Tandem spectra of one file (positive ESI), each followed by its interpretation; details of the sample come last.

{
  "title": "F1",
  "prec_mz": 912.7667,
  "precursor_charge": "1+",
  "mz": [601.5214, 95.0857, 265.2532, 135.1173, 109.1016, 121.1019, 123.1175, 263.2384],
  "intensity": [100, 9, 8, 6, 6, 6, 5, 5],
  "ion": ["C39H69O4+", "C7H11+", "C18H33O+", "C10H15+", "C8H13+", "C9H13+", "C9H15+", "C18H31O+"]
}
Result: Best ion formula, uncertain: C57H102NO7+. Retention 1582 s.

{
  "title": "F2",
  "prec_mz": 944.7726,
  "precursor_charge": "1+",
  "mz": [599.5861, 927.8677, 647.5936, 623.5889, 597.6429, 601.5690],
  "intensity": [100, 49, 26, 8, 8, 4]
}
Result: Best ion formula, uncertain: C61H102NO6+. A better scan would help confirm this. Retention 1589 s.

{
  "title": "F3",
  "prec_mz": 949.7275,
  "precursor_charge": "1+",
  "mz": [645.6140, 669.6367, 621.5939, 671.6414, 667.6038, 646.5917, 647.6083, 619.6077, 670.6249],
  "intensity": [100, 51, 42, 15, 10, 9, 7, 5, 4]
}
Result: Ion formula C61H98NaO6+; adduct and structure open. A better scan would help confirm this. Retention 1594 s.

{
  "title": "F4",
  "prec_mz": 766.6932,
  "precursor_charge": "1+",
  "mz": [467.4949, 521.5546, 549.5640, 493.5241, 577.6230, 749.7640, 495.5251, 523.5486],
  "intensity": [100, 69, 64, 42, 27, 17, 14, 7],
  "ion": ["", "", "C37H73O2+", "", "", "", "", "C35H71O2+"]
}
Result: Ion formula C47H92NO6+; adduct and structure open. Class: Glycerolipids. A better scan would help confirm this. Retention 1595 s.

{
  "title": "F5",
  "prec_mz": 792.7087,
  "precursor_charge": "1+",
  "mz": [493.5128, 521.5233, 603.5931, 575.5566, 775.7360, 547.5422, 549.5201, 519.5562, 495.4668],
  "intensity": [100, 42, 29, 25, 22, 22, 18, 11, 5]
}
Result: Ion formula C49H94NO6+; adduct and structure open. A better scan would help confirm this. Some main peaks are unassigned, so the spectrum may be mixed. Retention 1596 s.

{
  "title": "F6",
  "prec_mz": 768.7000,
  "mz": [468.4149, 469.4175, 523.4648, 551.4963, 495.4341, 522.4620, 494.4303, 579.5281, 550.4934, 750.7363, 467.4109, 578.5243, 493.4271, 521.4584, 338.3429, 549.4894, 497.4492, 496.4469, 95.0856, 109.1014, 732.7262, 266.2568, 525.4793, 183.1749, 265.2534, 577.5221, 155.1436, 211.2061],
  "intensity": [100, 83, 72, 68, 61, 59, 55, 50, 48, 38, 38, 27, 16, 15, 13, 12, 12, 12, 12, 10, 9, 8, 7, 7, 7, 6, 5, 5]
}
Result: Best ion formula, uncertain: C47H92NO6+. The selected precursor is its M+2 isotope peak. Retention 1598 s.

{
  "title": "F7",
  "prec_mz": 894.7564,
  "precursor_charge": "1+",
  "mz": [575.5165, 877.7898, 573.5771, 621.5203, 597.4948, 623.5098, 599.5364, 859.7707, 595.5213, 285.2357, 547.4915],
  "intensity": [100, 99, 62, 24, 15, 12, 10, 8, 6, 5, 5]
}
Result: Best ion formula, uncertain: C57H100NO6+. Retention 1605 s.

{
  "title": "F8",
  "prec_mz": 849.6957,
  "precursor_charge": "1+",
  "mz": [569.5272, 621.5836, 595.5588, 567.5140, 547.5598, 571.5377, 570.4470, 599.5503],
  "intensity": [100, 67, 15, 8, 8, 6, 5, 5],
  "ion": ["C37H70NaO2+", "", "", "", "", "", "", ""]
}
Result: Best ion formula, uncertain: C53H94NaO6+. Retention 1607 s.

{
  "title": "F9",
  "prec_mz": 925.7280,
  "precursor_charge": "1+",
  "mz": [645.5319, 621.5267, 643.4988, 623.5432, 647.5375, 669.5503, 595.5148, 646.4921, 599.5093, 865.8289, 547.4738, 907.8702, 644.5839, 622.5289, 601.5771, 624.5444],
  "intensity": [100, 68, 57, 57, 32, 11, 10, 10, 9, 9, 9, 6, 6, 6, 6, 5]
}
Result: Ion formula C59H98NaO6+; adduct and structure open. A better scan would help confirm this. Retention 1608 s.

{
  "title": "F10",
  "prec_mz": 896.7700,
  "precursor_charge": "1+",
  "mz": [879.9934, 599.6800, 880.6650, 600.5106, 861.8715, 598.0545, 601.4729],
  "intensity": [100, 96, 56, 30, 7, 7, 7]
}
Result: Best ion formula, uncertain: C57H102NO6+. A better scan would help confirm this. Some main peaks are unassigned, so the spectrum may be mixed. Retention 1609 s.

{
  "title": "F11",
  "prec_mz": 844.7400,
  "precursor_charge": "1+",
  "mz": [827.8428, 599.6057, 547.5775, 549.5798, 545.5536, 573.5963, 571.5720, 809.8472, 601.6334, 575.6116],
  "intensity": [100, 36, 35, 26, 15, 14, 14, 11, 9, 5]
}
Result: Best ion formula, uncertain: C53H98NO6+. Retention 1611 s.

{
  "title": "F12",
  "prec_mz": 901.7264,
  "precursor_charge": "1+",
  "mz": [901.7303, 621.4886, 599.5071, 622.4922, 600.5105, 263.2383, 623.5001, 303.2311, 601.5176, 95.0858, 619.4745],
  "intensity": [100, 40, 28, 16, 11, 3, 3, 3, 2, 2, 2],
  "ion": ["precursor", "", "C39H67O4+", "", "", "C18H31O+", "", "C18H32NaO2+", "C37H70NaO4+", "C7H11+", "C41H63O4+"]
}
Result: Best ion formula, uncertain: C57H98NaO6+. Retention 1612 s.

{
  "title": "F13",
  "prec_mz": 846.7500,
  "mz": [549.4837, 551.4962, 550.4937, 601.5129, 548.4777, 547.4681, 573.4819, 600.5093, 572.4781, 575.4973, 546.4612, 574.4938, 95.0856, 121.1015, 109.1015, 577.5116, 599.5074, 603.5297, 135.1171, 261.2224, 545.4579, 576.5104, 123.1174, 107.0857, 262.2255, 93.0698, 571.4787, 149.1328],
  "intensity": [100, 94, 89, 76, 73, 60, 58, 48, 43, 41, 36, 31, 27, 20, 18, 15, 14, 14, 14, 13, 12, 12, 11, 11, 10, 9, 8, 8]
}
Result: Best ion formula, uncertain: C53H98NO6+. The selected precursor is its M+2 isotope peak. Retention 1614 s.

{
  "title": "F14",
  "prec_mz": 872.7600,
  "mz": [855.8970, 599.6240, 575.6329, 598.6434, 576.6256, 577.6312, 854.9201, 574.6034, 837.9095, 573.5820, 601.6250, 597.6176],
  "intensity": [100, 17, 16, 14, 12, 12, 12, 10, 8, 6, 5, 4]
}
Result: Ion formula C55H100NO6+; adduct and structure open. The selected precursor is its M+2 isotope peak. Retention 1616 s.

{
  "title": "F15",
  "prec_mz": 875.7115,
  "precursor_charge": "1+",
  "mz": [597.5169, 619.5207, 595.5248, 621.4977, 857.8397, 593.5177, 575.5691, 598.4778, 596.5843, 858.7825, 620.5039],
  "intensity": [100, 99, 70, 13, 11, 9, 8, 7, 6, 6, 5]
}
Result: Ion formula C55H96NaO6+; adduct and structure open. A better scan would help confirm this. Retention 1618 s.

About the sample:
Instrument: LTQ Velos ETD
Run type: pooled QC
Method: LC-MS/MS lipidomics positive mode
Project: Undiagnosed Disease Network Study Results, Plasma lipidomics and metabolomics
